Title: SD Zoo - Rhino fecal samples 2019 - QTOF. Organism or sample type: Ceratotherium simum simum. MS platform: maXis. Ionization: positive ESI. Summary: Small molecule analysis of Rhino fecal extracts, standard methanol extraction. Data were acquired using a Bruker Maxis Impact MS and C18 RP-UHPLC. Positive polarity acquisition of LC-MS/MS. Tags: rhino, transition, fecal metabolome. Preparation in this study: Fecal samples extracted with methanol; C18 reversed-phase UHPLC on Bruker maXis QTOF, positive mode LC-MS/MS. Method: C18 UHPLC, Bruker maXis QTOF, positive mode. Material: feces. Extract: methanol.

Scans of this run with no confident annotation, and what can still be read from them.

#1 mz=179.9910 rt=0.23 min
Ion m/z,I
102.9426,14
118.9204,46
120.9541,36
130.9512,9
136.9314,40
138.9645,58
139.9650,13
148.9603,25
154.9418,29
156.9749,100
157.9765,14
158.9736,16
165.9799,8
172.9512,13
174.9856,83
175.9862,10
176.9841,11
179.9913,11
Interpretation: Likely inorganic or metal-containing ion.

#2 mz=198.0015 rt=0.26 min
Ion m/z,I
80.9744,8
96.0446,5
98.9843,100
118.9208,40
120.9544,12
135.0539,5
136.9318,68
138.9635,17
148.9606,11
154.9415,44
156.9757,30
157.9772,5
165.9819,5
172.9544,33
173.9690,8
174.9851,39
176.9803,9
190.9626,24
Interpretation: Likely inorganic or metal-containing ion.

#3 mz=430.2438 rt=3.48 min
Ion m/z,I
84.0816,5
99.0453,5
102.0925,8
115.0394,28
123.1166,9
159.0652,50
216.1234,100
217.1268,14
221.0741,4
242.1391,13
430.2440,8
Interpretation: [M+H]+ of C21H35NO8, probably COC(=O)CCC(=O)OCCN1C(C)(C)CC(OC(=O)CCC(=O)OC)CC1(C)C. Class: Carboxylic acids and derivatives.
Chance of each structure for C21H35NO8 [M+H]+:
COC(=O)CCC(=O)OCCN1C(C)(C)CC(OC(=O)CCC(=O)OC)CC1(C)C 0.78
other 0.22
Peaks:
84.0816 = C5H10N+ tetrahydropyridinium (piperidine type)
99.0453 = C5H7O2+
102.0925 = C5H12NO+
115.0394 = C5H7O3+ (piece *C(=O)CCC(=O)OC)
123.1166 = C9H15+
159.0652 = C7H11O4+ (piece *CCOC(=O)CCC(=O)OC)
216.1234 = C10H18NO4+
242.1391 = C12H20NO4+
430.2440 = C21H36NO8+ precursor

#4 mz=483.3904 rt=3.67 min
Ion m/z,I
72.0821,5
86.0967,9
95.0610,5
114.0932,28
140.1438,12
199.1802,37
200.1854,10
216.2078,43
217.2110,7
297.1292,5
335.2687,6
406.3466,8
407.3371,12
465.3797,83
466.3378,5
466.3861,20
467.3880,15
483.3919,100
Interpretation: Tentative formulas, best first: C26H51N4O4+ (score 0.40, explains 66%). Neutral losses: H2O to 465.3797. Low-mass fragments fit 140.1438 C9H18N+, 95.0610 C5H7N2+, 86.0967 C5H12N+, 72.0821 C4H10N+.

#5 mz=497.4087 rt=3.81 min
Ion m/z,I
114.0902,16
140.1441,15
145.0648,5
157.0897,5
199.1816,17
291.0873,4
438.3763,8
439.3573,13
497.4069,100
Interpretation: Tentative formulas, best first: C32H53N2O2+ (score 0.41, explains 92%). Low-mass fragments fit 140.1441 C9H18N+.

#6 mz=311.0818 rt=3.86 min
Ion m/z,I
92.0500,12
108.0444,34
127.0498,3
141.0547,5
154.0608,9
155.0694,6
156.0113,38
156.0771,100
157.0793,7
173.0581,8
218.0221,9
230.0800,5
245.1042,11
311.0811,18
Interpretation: [M+H]+ of C12H14N4O4S, probably Sulfadimethoxine, COc1cc(NS(=O)(=O)c2ccc(N)cc2)nc(OC)n1.
Chance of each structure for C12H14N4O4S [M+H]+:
Sulfadimethoxine, COc1cc(NS(=O)(=O)c2ccc(N)cc2)nc(OC)n1 0.79
sulphamoprine, COc1cc(OC)nc(NS(=O)(=O)c2ccc(N)cc2)n1 0.09
Sulfadoxine, COc1ncnc(NS(=O)(=O)c2ccc(N)cc2)c1OC 0.05
other 0.07
Peaks:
92.0500 = C6H6N+ (piece *c1ccc(N)cc1)
108.0444 = C6H6NO+
141.0547 = C7H9O3+
154.0608 = C6H8N3O2+ (piece *Nc1cc(OC)nc(OC)n1)
155.0694 = C8H11O3+
156.0113 = C6H6NO2S+ (piece *S(=O)(=O)c1ccc(N)cc1)
156.0771 = C6H10N3O2+ (piece *Nc1cc(OC)nc(OC)n1)
218.0221 = C6H8N3O4S+ (piece *S(=O)(=O)Nc1cc(OC)nc(OC)n1)
245.1042 = C12H13N4O2+
311.0811 = C12H15N4O4S+ precursor

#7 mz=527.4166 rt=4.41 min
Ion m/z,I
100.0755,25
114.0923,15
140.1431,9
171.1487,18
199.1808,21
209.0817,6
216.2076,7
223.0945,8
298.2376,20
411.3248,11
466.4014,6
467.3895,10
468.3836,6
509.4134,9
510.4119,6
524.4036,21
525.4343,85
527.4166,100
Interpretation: Tentative composition C28H55N4O5+.

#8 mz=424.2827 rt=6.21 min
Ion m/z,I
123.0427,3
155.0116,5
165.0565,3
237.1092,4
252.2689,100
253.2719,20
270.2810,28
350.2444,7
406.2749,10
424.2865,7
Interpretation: Probably LPE O-15:1, C20H42NO6P, as [M+H]+.
Peaks:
252.2689 = C17H34N+
270.2810 = C17H36NO+
350.2444 = C17H37NO4P+
406.2749 = C20H41NO5P+
424.2865 = C20H43NO6P+ precursor

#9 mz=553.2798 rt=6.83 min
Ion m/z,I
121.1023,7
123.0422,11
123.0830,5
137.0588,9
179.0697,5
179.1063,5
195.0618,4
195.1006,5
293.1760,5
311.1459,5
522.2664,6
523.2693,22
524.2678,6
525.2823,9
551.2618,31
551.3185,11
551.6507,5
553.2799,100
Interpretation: Tentative composition C30H42NaO8+. This scan alone may not settle the call.
Peaks:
121.1023 = C9H13+
179.1063 = C11H15O2+
195.0618 = C8H12NaO4+
293.1760 = C17H25O4+
311.1459 = C14H24NaO6+
523.2693 = C29H40NaO7+
525.2823 = C29H42NaO7+
553.2799 = C30H42NaO8+ precursor

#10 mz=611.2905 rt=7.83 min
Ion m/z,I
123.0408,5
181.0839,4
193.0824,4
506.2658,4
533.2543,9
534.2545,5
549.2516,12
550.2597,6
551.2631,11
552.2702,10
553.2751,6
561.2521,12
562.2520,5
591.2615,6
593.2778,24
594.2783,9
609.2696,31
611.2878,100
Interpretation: Ion C35H39N4O6+, likely [M+H]+ of C35H38N4O6; structure open.
Peaks:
533.2543 = C33H33N4O3+
549.2516 = C33H33N4O4+
551.2631 = C33H35N4O4+
561.2521 = C34H33N4O4+
593.2778 = C35H37N4O5+
611.2878 = C35H39N4O6+ precursor

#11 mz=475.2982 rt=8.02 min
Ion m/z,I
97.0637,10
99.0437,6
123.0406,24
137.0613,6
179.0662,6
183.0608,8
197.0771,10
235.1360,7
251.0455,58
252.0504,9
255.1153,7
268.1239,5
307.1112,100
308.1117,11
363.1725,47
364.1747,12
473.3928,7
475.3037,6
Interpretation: Ion C28H44O4P+, likely [M+H]+ of C28H43O4P; structure open.
Chance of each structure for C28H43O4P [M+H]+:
bis(2,4-ditert-butylphenyl) hydrogen phosphate, CC(C)(C)c1ccc(OP(=O)(O)Oc2ccc(C(C)(C)C)cc2C(C)(C)C)c(C(C)(C)C)c1 0.44
bis(2,6-ditert-butylphenyl) hydrogen phosphate, CC(C)(C)c1cccc(C(C)(C)C)c1OP(=O)(O)Oc1c(C(C)(C)C)cccc1C(C)(C)C 0.07
bis(4-tert-butylphenyl) 2-ethylhexyl phosphate, CCCCC(CC)COP(=O)(Oc1ccc(C(C)(C)C)cc1)Oc1ccc(C(C)(C)C)cc1 0.04
CC(C)(C)CC(C)(C)c1ccc(OP(=O)(O)Oc2ccc(C(C)(C)CC(C)(C)C)cc2)cc1 0.03
other 0.42
Peaks:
97.0637 = C6H9O+
251.0455 = C12H12O4P+
307.1112 = C16H20O4P+
363.1725 = C20H28O4P+

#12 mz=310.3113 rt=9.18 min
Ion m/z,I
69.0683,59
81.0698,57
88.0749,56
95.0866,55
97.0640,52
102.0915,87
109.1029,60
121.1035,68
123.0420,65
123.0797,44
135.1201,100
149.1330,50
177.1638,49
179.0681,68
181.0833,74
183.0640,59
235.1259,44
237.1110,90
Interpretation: Tentative composition C20H40NO+. This scan alone may not settle the call. Some main peaks are unassigned, so the spectrum may be mixed.

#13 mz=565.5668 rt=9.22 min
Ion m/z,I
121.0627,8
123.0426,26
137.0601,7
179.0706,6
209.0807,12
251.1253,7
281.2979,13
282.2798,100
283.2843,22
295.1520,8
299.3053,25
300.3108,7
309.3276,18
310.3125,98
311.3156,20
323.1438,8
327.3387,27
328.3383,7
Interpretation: Tentative composition C36H73N2O2+. This scan alone may not settle the call.
Chance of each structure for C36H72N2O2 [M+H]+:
N-[2-(hexadecanoylamino)ethyl]octadecanamide, CCCCCCCCCCCCCCCCCC(=O)NCCNC(=O)CCCCCCCCCCCCCCC 0.15
N-[4-(hexadecanoylamino)butyl]hexadecanamide, CCCCCCCCCCCCCCCC(=O)NCCCCNC(=O)CCCCCCCCCCCCCCC 0.07
other 0.78
Peaks:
282.2798 = C18H36NO+
299.3053 = C18H39N2O+
309.3276 = C20H41N2+
310.3125 = C20H40NO+
327.3387 = C20H43N2O+

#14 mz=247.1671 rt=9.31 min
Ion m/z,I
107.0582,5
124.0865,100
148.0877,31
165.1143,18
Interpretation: Tentative composition C12H19N6+.
Peaks:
124.0865 = C6H10N3+
148.0877 = C8H10N3+
165.1143 = C8H13N4+

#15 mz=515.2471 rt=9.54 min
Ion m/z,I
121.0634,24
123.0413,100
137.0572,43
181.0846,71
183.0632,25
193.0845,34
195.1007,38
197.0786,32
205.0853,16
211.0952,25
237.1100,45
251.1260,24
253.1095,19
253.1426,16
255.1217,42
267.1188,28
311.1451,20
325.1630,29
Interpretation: Tentative composition C23H40NaO11+. This scan alone may not settle the call.
Peaks:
311.1451 = C14H24NaO6+

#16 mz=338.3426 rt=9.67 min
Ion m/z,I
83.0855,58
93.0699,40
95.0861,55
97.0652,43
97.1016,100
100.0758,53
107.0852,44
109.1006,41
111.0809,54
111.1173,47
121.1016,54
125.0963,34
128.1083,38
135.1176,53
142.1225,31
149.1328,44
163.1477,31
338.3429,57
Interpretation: Ion C22H44NO+, likely [M+H]+ of C22H43NO; structure open. Class: Fatty Acyls.
Peaks:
83.0855 = C6H11+
93.0699 = C7H9+
95.0861 = C7H11+
97.0652 = C6H9O+
97.1016 = C7H13+
100.0758 = C5H10NO+
107.0852 = C8H11+
109.1006 = C8H13+
111.0809 = C7H11O+
111.1173 = C8H15+
121.1016 = C9H13+
125.0963 = C8H13O+
128.1083 = C7H14NO+
135.1176 = C10H15+
142.1225 = C8H16NO+
149.1328 = C11H17+
163.1477 = C12H19+
338.3429 = C22H44NO+ precursor

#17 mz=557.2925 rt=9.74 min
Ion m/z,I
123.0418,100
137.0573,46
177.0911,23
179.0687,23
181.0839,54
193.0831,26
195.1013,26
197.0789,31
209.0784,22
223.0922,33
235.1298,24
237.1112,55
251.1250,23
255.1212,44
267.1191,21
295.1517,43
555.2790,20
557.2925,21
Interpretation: Tentative formulas, best first: C26H46NaO11+ (score 0.09, explains 91%).

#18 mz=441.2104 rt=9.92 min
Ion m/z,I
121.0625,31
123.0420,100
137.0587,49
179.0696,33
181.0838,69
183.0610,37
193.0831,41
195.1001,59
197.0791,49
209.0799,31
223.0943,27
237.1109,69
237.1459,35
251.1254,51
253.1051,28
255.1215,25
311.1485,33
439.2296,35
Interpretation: Ion C20H34NaO9+, likely [M+Na]+ of C20H34O9; structure open. This scan alone may not settle the call.
Peaks:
223.0943 = C10H16NaO4+
237.1459 = C12H22NaO3+
253.1051 = C11H18NaO5+

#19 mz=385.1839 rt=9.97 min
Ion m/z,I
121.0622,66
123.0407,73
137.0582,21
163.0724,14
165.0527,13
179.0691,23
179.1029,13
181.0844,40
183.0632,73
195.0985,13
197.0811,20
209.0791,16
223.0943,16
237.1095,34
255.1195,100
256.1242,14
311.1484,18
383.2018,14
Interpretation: Tentative composition C17H30NaO8+. This ion alone may not settle the call.
Peaks:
179.1029 = C9H16NaO2+
223.0943 = C10H16NaO4+

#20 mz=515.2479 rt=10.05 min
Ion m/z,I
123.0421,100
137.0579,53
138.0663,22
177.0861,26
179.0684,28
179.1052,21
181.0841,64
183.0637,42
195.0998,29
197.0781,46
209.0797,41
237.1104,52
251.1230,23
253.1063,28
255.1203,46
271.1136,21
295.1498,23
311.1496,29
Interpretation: Tentative composition C21H35N6O9+. This spectrum alone may not be enough to confirm it.
Peaks:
138.0663 = C6H8N3O+
311.1496 = C16H23O6+

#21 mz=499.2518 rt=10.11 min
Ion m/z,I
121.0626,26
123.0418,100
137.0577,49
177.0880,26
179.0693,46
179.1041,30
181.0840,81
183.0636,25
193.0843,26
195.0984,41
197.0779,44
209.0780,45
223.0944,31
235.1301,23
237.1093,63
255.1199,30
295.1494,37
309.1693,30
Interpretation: Tentative formulas, best first: C23H40NaO10+ (score 0.15, explains 92%).

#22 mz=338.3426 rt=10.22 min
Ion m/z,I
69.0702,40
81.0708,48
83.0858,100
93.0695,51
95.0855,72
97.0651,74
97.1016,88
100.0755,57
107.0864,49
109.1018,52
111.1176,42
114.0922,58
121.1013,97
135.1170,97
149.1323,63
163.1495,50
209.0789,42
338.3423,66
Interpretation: Ion C22H44NO+, likely [M+H]+ of C22H43NO; structure open. Class: Fatty Acyls.
Peaks:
69.0702 = C5H9+
81.0708 = C6H9+
83.0858 = C6H11+
93.0695 = C7H9+
95.0855 = C7H11+
97.0651 = C6H9O+
97.1016 = C7H13+
100.0755 = C5H10NO+
107.0864 = C8H11+
109.1018 = C8H13+
111.1176 = C8H15+
114.0922 = C6H12NO+
121.1013 = C9H13+
135.1170 = C10H15+
149.1323 = C11H17+
163.1495 = C12H19+
338.3423 = C22H44NO+ precursor

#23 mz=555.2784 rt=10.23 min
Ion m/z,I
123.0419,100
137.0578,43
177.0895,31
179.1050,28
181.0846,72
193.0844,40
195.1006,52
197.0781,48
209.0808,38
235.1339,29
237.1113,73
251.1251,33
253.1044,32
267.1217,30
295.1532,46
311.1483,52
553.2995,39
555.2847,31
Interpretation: Tentative formulas, best first: C26H44NaO11+ (score 0.12, explains 95%).

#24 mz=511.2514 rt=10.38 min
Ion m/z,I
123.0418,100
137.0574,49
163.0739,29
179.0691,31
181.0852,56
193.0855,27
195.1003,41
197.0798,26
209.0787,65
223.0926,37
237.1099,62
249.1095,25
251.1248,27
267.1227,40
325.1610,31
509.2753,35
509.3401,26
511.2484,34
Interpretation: Tentative composition C22H35N6O8+. This spectrum alone may not be enough to confirm it.
Chance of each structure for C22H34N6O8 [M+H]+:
CC(NC(=O)C1CCCN1C(=O)CNC(=O)C1CC(O)CN1C(=O)C1CCCN1C(=O)CN)C(=O)O 0.39
other 0.61

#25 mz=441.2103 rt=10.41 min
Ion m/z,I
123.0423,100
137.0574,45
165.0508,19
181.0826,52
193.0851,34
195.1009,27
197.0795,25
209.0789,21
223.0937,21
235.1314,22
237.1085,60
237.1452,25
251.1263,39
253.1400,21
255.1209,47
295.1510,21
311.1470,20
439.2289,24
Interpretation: Ion C20H34NaO9+, likely [M+Na]+ of C20H34O9; structure open. This scan alone may not settle the call.
Peaks:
223.0937 = C10H16NaO4+
237.1452 = C12H22NaO3+
